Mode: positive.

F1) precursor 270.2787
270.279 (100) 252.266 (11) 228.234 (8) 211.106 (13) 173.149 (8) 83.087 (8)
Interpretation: Likely formula C17H35NO ([M+H]+, ion C17H36NO+). Elutes at 8.9 min.

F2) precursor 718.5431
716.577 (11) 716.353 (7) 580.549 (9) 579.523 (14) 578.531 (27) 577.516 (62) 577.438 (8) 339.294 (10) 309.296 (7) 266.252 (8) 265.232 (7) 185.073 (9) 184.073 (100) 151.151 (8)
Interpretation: Tentative composition C39H77NO8P+. Estimated probability 0.80. Elutes at 8.5 min.
Assigned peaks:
577.516 = C37H69O4+
184.073 = C5H15NO4P+

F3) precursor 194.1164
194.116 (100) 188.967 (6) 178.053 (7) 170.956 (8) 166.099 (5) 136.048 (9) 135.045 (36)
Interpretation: Tentative composition C11H16NO2+. Estimated probability 0.52. Elutes at 7.7 min.
Assigned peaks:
194.116 = C11H16NO2+ precursor
135.045 = C8H7O2+ loss of C3H9N

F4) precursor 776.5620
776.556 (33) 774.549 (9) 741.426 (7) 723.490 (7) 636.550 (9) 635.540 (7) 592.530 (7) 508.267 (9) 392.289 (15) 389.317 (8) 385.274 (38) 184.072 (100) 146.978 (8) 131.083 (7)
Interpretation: Tentative composition C45H79NO7P+. Class: Glycerophospholipids. Estimated probability 0.71. Elutes at 7.5 min.
Assigned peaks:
776.556 = C45H79NO7P+ precursor
635.540 = C43H71O3+
592.530 = C37H70NO4+
392.289 = C20H43NO4P+
385.274 = C25H37O3+
184.072 = C5H15NO4P+

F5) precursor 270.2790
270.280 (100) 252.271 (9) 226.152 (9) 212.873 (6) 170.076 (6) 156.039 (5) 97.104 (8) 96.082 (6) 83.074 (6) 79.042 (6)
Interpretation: Tentative composition C17H36NO+. Elutes at 8.9 min.

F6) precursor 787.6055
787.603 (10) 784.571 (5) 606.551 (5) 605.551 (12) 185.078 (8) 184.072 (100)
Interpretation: Tentative composition C44H85NO8P+. What was isolated is the M+1 isotope of that ion. Estimated probability 0.88. Elutes at 7.8 min.

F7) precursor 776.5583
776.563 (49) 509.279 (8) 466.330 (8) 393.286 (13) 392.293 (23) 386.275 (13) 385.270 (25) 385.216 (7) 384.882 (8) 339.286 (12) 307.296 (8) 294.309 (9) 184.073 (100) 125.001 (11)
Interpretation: Tentative composition C45H79NO7P+. Class: Glycerophospholipids. Estimated probability 0.84. Elutes at 7.7 min.
Assigned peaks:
776.563 = C45H79NO7P+ precursor
339.286 = C21H39O3+
184.073 = C5H15NO4P+

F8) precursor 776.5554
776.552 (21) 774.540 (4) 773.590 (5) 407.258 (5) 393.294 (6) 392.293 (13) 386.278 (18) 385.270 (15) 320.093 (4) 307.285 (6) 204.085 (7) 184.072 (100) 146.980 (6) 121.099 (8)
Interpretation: Tentative composition C45H79NO7P+. Class: Glycerophospholipids. Estimated probability 0.69. Elutes at 7.4 min.
Assigned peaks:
776.552 = C45H79NO7P+ precursor
386.278 = C21H41NO3P+
184.072 = C5H15NO4P+

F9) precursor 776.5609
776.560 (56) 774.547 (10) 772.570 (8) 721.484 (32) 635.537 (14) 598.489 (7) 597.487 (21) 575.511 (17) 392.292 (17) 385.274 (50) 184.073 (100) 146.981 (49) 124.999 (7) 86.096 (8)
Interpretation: Tentative composition C45H79NO7P+. Class: Glycerophospholipids. A better scan would help confirm this. Estimated probability 0.80. Elutes at 8.8 min.
Assigned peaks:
776.560 = C45H79NO7P+ precursor
184.073 = C5H15NO4P+
124.999 = C2H6O4P+
86.096 = C5H12N+

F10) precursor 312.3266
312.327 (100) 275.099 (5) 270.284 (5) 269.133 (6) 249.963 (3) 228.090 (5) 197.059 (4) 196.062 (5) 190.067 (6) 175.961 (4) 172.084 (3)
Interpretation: Tentative composition C20H42NO+. A better scan would help confirm this. Elutes at 8.7 min.

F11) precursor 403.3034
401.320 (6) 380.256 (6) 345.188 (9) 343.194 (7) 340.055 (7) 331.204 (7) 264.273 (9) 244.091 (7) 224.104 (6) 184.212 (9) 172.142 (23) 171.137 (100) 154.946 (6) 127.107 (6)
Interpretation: [M+H]+ of C22H42O6; a weak lead is Triethylene glycol bis(2-ethylhexanoate), CCCCC(CC)C(=O)OCCOCCOCCOC(=O)C(CC)CCCC or something close to it. Estimated probability 0.53. Elutes at 7.4 min.
Structure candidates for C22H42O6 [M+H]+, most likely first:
Triethylene glycol bis(2-ethylhexanoate), CCCCC(CC)C(=O)OCCOCCOCCOC(=O)C(CC)CCCC (0.18)
none of these (0.82)
Assigned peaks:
171.137 = C10H19O2+

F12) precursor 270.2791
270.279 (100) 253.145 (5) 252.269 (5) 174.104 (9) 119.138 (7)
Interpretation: Likely formula C17H35NO ([M+H]+, ion C17H36NO+). Elutes at 8.9 min.

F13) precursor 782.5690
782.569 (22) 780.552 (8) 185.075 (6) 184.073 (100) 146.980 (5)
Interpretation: Tentative composition C44H81NO8P+. Class: Glycerophospholipids. Estimated probability 0.70. Elutes at 8.6 min.
Assigned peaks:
782.569 = C44H81NO8P+ precursor
184.073 = C5H15NO4P+

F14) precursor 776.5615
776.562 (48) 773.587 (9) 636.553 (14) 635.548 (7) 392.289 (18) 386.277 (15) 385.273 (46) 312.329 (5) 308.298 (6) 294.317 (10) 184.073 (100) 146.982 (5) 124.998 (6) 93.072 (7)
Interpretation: Tentative composition C45H79NO7P+. Class: Glycerophospholipids. Estimated probability 0.86. Elutes at 7.9 min.
Assigned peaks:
776.562 = C45H79NO7P+ precursor
392.289 = C20H43NO4P+
184.073 = C5H15NO4P+

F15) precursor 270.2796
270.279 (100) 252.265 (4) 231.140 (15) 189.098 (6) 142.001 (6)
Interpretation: Tentative composition C17H36NO+. Elutes at 8.6 min.

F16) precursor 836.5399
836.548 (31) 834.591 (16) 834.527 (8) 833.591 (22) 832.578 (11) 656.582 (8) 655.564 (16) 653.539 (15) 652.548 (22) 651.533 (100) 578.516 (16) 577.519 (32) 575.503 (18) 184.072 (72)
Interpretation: Probably PS 40:6, C46H78NO10P, as [M+H]+. Estimated probability 0.75. Elutes at 7.7 min.
Assigned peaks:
836.548 = C46H79NO10P+ precursor
655.564 = C43H75O4+
652.548 = C39H74NO6+
578.516 = C36H68NO4+
577.519 = C37H69O4+
575.503 = C37H67O4+
184.072 = C5H15NO4P+

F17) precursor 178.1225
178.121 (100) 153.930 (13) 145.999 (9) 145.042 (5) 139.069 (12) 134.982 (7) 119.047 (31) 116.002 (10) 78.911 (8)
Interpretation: Tentative composition C11H16NO+. Elutes at 7.9 min.

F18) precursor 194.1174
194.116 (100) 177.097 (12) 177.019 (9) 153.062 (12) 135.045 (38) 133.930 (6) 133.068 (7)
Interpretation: Tentative composition C11H16NO2+. Elutes at 7.9 min.

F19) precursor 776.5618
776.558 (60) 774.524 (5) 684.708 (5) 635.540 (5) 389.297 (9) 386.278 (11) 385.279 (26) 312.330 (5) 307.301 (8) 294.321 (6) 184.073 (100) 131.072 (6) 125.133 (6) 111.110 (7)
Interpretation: Tentative composition C45H79NO7P+. Estimated probability 0.75. Elutes at 7.5 min.
Assigned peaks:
776.558 = C45H79NO7P+ precursor
635.540 = C43H71O3+
386.278 = C21H41NO3P+
307.301 = C21H39O+
184.073 = C5H15NO4P+
125.133 = C9H17+

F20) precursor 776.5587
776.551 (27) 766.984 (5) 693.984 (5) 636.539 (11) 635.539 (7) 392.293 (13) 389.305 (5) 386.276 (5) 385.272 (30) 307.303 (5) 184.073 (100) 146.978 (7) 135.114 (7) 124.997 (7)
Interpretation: Tentative composition C45H79NO7P+. Class: Glycerophospholipids. Estimated probability 0.85. Elutes at 7.5 min.
Assigned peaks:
776.551 = C45H79NO7P+ precursor
635.539 = C43H71O3+
389.305 = C25H41O3+
184.073 = C5H15NO4P+

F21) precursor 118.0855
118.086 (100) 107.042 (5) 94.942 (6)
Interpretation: Tentative composition C5H12NO2+. A better scan would help confirm this. Elutes at 8.3 min.

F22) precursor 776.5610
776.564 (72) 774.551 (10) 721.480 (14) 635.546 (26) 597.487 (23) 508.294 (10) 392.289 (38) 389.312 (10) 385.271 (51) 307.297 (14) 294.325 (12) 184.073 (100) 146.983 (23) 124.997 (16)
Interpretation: Tentative composition C45H79NO7P+. Class: Glycerophospholipids. Estimated probability 0.88. Elutes at 8.5 min.
Assigned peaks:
776.564 = C45H79NO7P+ precursor
392.289 = C20H43NO4P+
307.297 = C21H39O+
184.073 = C5H15NO4P+
146.983 = C4H4O4P+

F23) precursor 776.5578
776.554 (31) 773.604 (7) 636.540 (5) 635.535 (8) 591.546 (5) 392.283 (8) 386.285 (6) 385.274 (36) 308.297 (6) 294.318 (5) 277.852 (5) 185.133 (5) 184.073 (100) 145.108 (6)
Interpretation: Tentative composition C45H79NO7P+. Class: Glycerophospholipids. Estimated probability 0.84. Elutes at 7.4 min.
Assigned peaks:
776.554 = C45H79NO7P+ precursor
386.285 = C28H36N+
385.274 = C25H37O3+
308.297 = C20H38NO+
185.133 = C14H17+
184.073 = C5H15NO4P+

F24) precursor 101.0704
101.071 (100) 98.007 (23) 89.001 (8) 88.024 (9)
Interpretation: Tentative composition C4H9N2O+. A better scan would help confirm this. Elutes at 8.2 min.

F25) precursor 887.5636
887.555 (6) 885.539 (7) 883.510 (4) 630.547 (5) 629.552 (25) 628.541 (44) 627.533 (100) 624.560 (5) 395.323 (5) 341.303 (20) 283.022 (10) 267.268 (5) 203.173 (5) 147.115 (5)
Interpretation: Probably PI 38:4, C47H83O13P, as [M+H]+. Estimated probability 0.82. Elutes at 7.6 min.
Assigned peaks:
887.555 = C47H84O13P+ precursor
629.552 = C41H73O4+
627.533 = C41H71O4+
341.303 = C21H41O3+
267.268 = C18H35O+
147.115 = C11H15+

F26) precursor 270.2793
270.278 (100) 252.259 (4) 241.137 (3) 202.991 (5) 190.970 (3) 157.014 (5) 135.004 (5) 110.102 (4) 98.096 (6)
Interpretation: Tentative composition C17H36NO+. Elutes at 8.9 min.

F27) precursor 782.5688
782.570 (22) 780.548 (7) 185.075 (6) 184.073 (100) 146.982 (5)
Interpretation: Tentative composition C44H81NO8P+. Class: Glycerophospholipids. Estimated probability 0.70. Elutes at 8.4 min.
Assigned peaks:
782.570 = C44H81NO8P+ precursor
184.073 = C5H15NO4P+

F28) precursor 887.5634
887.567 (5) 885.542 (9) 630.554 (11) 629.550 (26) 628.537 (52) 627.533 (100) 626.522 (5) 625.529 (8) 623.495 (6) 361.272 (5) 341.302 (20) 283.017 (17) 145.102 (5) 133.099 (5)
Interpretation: Probably PI 38:4, C47H83O13P, as [M+H]+. Estimated probability 0.84. Elutes at 8.2 min.
Assigned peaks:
887.567 = C47H84O13P+ precursor
629.550 = C41H73O4+
627.533 = C41H71O4+
623.495 = C34H72O7P+
361.272 = C23H37O3+
341.302 = C21H41O3+
145.102 = C11H13+

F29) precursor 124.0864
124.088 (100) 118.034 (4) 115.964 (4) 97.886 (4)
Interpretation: Tentative composition C6H10N3+. Elutes at 8.7 min.

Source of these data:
Acquired on: maXis
Run type: blank
Data set: CalTech murine model autism study
Keywords: mouse, autism, fecal, brain, placenta, intestine
